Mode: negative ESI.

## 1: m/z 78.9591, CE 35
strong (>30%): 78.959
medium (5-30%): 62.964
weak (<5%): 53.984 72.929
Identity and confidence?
Ion formula probably CClO2-. Retention time: 583 s.

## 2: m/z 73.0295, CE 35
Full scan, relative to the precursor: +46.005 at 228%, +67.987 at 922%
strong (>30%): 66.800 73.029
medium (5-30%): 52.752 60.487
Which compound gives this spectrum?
The ion is C3H5O2-. May be an in-source fragment. Retention time: 585 s.

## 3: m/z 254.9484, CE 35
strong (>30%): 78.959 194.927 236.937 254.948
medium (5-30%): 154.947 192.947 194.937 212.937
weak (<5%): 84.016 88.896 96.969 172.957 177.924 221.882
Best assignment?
Reads as inorganic or metal-containing ion. The spectrum may be mixed. Retention time: 590 s.

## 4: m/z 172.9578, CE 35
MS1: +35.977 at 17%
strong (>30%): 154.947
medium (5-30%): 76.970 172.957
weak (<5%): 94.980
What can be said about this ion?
Reads as inorganic or metal-containing ion. Retention time: 591 s.

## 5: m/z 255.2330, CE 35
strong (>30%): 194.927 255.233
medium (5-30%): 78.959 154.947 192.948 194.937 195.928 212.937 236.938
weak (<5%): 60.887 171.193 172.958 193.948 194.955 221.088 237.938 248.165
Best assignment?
Ion formula probably C16H31O2-. Some main peaks are unassigned, so the spectrum may be mixed. The spectrum may be mixed. Retention time: 593 s.

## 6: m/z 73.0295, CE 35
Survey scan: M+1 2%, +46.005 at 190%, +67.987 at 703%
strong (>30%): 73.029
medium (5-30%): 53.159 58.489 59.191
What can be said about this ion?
The ion is C3H5O2-. May be an in-source fragment. Retention time: 601 s.

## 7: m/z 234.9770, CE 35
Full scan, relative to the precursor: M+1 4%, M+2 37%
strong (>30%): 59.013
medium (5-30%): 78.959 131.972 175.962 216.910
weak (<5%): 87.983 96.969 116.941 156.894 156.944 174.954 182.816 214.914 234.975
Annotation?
Low-mass fragments fit 59.013 C2H3O2-. Formula candidates: C3H9O8P2- (37% of fragment height). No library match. Retention time: 603 s.

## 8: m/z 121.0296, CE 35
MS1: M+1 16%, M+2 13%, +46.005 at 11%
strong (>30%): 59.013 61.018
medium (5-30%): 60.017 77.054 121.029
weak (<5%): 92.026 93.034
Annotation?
Likely formula C7H6O2 ([M-H]-, ion C7H5O2-). Retention time: 604 s.

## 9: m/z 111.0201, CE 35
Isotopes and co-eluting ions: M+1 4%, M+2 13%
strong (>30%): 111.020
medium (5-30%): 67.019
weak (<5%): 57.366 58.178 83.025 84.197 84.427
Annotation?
The ion is C4H3N2O2-. Retention time: 610 s.

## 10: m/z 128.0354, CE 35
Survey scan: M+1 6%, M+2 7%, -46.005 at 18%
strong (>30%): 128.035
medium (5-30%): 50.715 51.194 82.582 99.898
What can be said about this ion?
The ion is C5H6NO3-. A better scan would help confirm this. Retention time: 611 s.

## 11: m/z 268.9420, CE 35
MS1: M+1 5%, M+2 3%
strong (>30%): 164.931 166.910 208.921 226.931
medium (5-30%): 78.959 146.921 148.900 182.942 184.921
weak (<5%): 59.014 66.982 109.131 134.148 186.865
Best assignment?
Reads as inorganic or metal-containing ion. Retention time: 612 s.

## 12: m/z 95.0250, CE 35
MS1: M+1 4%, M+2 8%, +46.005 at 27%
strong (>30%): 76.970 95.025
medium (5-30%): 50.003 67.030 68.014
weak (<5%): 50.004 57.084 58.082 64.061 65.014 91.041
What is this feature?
Likely formula C4H4N2O ([M-H]-, ion C4H3N2O-). Retention time: 619 s.

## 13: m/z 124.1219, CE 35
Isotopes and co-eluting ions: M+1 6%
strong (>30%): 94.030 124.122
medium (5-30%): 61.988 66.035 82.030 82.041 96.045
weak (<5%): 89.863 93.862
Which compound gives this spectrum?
No formula scored well. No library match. Retention time: 626 s.

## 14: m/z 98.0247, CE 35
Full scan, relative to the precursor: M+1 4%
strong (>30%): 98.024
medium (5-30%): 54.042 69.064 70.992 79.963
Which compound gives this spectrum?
The ion is C4H4NO2-. Retention time: 627 s.

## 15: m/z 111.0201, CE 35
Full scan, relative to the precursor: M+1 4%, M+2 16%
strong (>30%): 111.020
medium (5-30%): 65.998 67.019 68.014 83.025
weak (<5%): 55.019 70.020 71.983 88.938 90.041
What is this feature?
The ion is C4H3N2O2-. Retention time: 630 s.

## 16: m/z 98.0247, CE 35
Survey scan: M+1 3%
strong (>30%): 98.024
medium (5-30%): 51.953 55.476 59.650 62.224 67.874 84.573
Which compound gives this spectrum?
Ion formula probably C4H4NO2-. A better scan would help confirm this. Retention time: 632 s.

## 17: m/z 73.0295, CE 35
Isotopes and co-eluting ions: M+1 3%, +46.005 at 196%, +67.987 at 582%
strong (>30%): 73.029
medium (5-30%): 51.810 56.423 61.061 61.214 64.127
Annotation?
The ion is C3H5O2-. May be an in-source fragment. Retention time: 632 s.

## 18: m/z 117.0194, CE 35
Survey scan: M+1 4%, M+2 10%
strong (>30%): 73.029 [C3H5O2- (CO2 lost)]
medium (5-30%): 59.014 [C2H3O2- (C2H2O2 lost)] 75.008 [C2H3O3- (C2H2O lost)] 99.008 [C4H3O3- (H2O lost)] 99.925 117.019 [C4H5O4- precursor]
weak (<5%): 55.019
What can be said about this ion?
[M-H]- of C4H6O4; best candidate, uncertain: Succinic acid, O=C(O)CCC(=O)O. Retention time: 639 s.
Chance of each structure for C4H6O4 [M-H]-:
Succinic acid, O=C(O)CCC(=O)O (0.61)
something else (0.39)

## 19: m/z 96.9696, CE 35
strong (>30%): 78.959 [CClO2- (H2O lost)]
medium (5-30%): 96.969 [CH2ClO3- precursor]
Best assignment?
Ion formula probably CH2ClO3-. This ion alone may not settle the call. Retention time: 651 s.

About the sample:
Species: Homo sapiens
Mass spectrometer: Thermo Orbitrap Fusion Lumos Tribrid
Preparation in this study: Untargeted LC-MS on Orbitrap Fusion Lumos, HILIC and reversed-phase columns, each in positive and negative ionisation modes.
Sample metadata: clinical group: leukemia; material: pre-infusion CD19 CAR-T cells; method: HILIC negative mode; outcome: Short term responders; sample source: CAR-T cells
Project: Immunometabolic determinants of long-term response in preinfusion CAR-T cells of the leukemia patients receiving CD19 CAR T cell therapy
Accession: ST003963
